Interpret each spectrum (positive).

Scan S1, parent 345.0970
peak_list = [(345.097,100.0,"C18H17O7+ precursor"),(330.073,55.4,"C17H14O7+•"),(83.049,18.6,"C5H7O+"),(55.054,6.3,"C4H7+"),(227.070,5.5,"C14H11O3+"),(329.065,4.6,"C17H13O7+ loss of CH4"),(331.076,4.5),(315.049,3.6,"C16H11O7+ loss of C2H6"),(287.054,1.5),(105.034,1.4),(302.077,1.1)]
Which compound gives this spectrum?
[M+H]+ of C18H16O7; probably Pachypodol, COc1cc(O)c2c(=O)c(OC)c(-c3ccc(O)c(OC)c3)oc2c1 or a near isomer. It comes off at 9.1 min.
Candidates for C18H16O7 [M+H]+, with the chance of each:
- Pachypodol, COc1cc(O)c2c(=O)c(OC)c(-c3ccc(O)c(OC)c3)oc2c1, p=39%
- Ayanin, COc1cc(O)c2c(=O)c(OC)c(-c3ccc(OC)c(O)c3)oc2c1, p=14%
- COc1ccc(-c2oc3cc(O)c(OC)cc3c(=O)c2OC)cc1O, p=3%
- not listed, p=44%

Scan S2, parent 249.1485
peak_list = [(193.086,100.0,"C11H13O3+ loss of C4H8"),(175.076,91.7,"C11H11O2+ loss of C4H10O"),(226.955,62.2),(249.148,62.0,"C15H21O3+ precursor"),(191.107,55.0,"C12H15O2+ loss of C3H6O"),(163.075,54.5,"C10H11O2+ loss of C5H10O"),(208.943,45.6),(231.138,43.0,"C15H19O2+ loss of H2O"),(83.049,42.5,"C5H7O+"),(203.938,33.1),(55.055,28.6,"C4H7+"),(113.059,19.7,"C6H9O2+"),(185.928,18.4),(137.060,15.2,"C8H9O2+"),(176.079,11.6),(194.091,4.7),(175.112,4.6,"C12H15O+ loss of C3H6O2"),(81.070,4.6,"C6H9+"),(125.091,4.6),(147.081,4.6,"C10H11O+"),(57.034,4.5,"C3H5O+"),(124.087,4.5)]
Annotation?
Likely formula C15H20O3 ([M+H]+, ion C15H21O3+). It comes off at 8.9 min.

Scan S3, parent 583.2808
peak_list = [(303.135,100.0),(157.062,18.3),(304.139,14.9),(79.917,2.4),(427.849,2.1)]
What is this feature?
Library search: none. Ranked ion formulas (unconfirmed): C31H45NaO7P+ 0.16. It comes off at 9.8 min.

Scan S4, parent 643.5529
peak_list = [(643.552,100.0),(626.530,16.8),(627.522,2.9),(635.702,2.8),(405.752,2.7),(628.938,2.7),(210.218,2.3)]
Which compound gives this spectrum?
Likely inorganic or metal-containing ion. It comes off at 9.1 min.

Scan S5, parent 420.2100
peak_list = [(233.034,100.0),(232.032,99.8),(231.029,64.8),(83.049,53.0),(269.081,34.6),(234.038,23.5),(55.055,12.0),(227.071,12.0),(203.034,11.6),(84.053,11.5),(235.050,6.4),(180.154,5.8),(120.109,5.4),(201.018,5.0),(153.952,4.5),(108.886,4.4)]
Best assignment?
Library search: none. No confident formula. Small ions: 83.049 C5H7O+, 55.055 C4H7+. It comes off at 9.0 min.

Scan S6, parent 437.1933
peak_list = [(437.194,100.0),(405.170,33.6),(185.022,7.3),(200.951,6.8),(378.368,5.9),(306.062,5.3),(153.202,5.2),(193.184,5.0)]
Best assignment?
Best ion formula, uncertain: C24H30NaO6+. It comes off at 9.2 min.

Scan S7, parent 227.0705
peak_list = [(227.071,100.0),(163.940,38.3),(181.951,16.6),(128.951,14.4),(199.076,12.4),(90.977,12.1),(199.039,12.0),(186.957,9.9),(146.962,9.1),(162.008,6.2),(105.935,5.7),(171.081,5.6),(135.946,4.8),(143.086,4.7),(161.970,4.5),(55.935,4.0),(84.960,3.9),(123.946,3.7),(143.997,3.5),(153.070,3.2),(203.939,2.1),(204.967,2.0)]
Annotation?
Best ion formula, uncertain: C14H11O3+. It comes off at 9.1 min.

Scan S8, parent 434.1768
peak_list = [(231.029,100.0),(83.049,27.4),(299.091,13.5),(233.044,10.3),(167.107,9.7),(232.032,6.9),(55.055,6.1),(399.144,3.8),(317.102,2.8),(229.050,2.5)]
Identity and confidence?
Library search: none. Ranked ion formulas (unconfirmed): C17H28N3O10+ 0.37. Small ions: 83.049 C5H7O+, 55.055 C4H7+. It comes off at 9.0 min.

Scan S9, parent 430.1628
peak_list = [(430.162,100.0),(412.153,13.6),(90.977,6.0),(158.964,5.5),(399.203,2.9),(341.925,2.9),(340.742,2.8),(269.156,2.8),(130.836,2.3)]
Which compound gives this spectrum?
The ion is C24H25NNaO5+. This scan alone may not settle the call. It comes off at 9.2 min.

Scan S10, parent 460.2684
peak_list = [(119.086,100.0,"C9H11+"),(135.081,30.1,"C9H11O+"),(227.072,10.0,"C14H11O3+"),(120.089,5.4),(281.138,2.5),(133.065,2.5),(69.034,2.2),(415.213,2.1)]
Identity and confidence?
Best ion formula, uncertain: C26H38NO6+. This scan alone may not settle the call. It comes off at 9.7 min.

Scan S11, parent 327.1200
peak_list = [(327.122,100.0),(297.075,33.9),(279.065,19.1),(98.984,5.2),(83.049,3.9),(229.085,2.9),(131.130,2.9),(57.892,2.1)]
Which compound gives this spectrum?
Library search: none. Ranked ion formulas (unconfirmed): C15H15N6O3+ 0.17. Small ions: 131.130 C5H15N4+, 83.049 C5H7O+. It comes off at 9.6 min.

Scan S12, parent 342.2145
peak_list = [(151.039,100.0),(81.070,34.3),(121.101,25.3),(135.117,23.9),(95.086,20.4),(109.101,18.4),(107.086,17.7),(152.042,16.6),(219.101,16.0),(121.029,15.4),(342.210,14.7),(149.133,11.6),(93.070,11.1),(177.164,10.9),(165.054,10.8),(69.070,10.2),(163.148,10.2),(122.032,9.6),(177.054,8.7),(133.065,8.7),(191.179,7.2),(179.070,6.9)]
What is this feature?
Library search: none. No confident formula. Small ions: 163.148 C12H19+, 149.133 C11H17+, 135.117 C10H15+, 121.101 C9H13+, 109.101 C8H13+, 107.086 C8H11+, 95.086 C7H11+, 93.070 C7H9+, 81.070 C6H9+, 69.070 C5H9+. It comes off at 9.7 min.

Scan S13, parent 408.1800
peak_list = [(408.181,100.0,"C24H26NO5+ precursor"),(352.119,96.6,"C20H18NO5+ loss of C4H8"),(267.063,36.7),(390.171,35.4,"C24H24NO4+ loss of H2O"),(251.070,27.4,"C16H11O3+"),(334.106,7.2),(353.122,7.2),(80.948,5.3),(169.991,4.0)]
Identity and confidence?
Likely formula C24H25NO5 ([M+H]+, ion C24H26NO5+). It comes off at 9.2 min.

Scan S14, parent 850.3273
peak_list = [(231.029,100.0,"C12H7O5+"),(299.091,26.9,"C17H15O5+"),(399.143,22.7,"C22H23O7+"),(83.049,21.2,"C5H7O+"),(167.107,13.2,"C10H15O2+"),(233.045,10.9,"C12H9O5+"),(317.102,9.1,"C17H17O6+"),(232.032,5.4),(55.055,5.0,"C4H7+")]
Identity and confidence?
Likely formula C22H24O8 ([2M+NH4]+, ion C44H52NO16+). This ion alone may not settle the call. It comes off at 9.0 min.

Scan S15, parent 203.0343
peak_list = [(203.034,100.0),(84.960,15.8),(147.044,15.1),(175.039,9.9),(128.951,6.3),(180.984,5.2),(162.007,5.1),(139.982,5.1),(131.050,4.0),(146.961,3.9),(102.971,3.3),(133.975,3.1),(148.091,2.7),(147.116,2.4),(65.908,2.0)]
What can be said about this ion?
The ion is C11H7O4+. It comes off at 8.8 min.

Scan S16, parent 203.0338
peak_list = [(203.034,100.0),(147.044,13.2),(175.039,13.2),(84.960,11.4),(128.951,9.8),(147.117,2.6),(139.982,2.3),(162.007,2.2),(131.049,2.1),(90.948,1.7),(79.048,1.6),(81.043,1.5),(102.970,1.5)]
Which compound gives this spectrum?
Likely formula C11H6O4 ([M+H]+, ion C11H7O4+). It comes off at 9.7 min.

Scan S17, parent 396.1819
peak_list = [(396.181,100.0,"C23H26NO5+ precursor"),(268.060,59.6,"C15H10NO4+"),(340.118,29.5,"C19H18NO5+ loss of C4H8"),(322.109,21.3,"C19H16NO4+ loss of C4H10O"),(59.061,11.8),(256.059,4.9,"C14H10NO4+"),(181.878,3.2)]
Which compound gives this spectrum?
Likely formula C23H25NO5 ([M+H]+, ion C23H26NO5+). Likely class: Quinolines and derivatives. It comes off at 9.7 min.

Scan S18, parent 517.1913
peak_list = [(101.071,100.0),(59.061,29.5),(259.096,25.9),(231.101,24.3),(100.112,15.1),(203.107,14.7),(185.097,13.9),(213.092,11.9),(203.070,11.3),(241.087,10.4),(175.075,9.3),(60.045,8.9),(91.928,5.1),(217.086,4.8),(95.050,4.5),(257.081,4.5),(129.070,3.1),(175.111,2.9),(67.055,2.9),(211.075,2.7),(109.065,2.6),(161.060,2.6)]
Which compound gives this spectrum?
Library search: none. No confident formula. Small ions: 101.071 C4H9N2O+, 100.112 C6H14N+, 60.045 C2H6NO+, 59.061 C2H7N2+. It comes off at 9.0 min.

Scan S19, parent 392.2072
peak_list = [(149.024,100.0,"C8H5O3+"),(150.027,16.7),(71.086,14.9,"C5H11+"),(167.034,6.8,"C8H7O4+"),(57.070,5.6,"C4H9+"),(227.070,4.6),(355.344,4.6),(151.805,3.9),(203.204,3.7),(126.095,3.2),(111.118,3.1)]
Best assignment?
Likely formula C21H26O6 ([M+NH4]+, ion C21H30NO6+). This scan alone may not settle the call. It comes off at 9.4 min.

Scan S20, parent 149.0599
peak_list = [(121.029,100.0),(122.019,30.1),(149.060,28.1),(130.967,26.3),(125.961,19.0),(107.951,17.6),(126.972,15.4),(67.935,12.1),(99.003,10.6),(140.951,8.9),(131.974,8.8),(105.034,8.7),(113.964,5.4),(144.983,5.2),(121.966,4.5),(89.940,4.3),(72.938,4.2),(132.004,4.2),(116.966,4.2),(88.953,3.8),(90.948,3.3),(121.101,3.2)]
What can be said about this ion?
Best ion formula, uncertain: C9H9O2+. It comes off at 9.1 min.

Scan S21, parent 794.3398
peak_list = [(269.081,100.0,"C16H13O4+"),(371.149,42.5,"C21H23O6+"),(203.034,31.2,"C11H7O4+"),(241.086,17.3,"C15H13O3+"),(201.019,17.1),(287.091,15.1,"C16H15O5+"),(85.065,14.4,"C5H9O+"),(227.070,7.3,"C14H11O3+"),(169.123,7.2,"C10H17O2+"),(199.076,7.2,"C13H11O2+"),(57.070,5.1,"C4H9+"),(764.308,4.6),(603.579,4.3),(81.915,3.4),(83.026,3.2)]
Annotation?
Best ion formula, uncertain: C42H52NO14+. This ion alone may not settle the call. It comes off at 9.0 min.

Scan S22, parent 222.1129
peak_list = [(222.113,100.0,"C12H16NO3+ precursor"),(119.049,46.7,"C8H7O+"),(178.123,46.0,"C11H16NO+ loss of CO2"),(58.066,43.4,"C3H8N+"),(163.039,21.6,"C9H7O3+ loss of C3H9N"),(199.997,21.2),(176.981,20.2),(91.054,15.0,"C7H7+"),(135.044,7.9,"C8H7O2+ loss of C4H9NO"),(163.076,6.8,"C10H11O2+ loss of C2H5NO"),(149.023,6.4,"C8H5O3+ loss of C4H11N"),(146.917,4.7),(188.042,4.6),(194.228,4.5),(153.981,3.8),(90.977,3.6),(60.002,3.5)]
Which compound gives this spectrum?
Best ion formula, uncertain: C12H16NO3+. It comes off at 9.1 min.

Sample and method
MS platform: Q-Exactive plus
Dose: concentration level 2
Run type: standard
Method: MS1 resolution 17K, TOP4
Material: NIH standard mixture
Project: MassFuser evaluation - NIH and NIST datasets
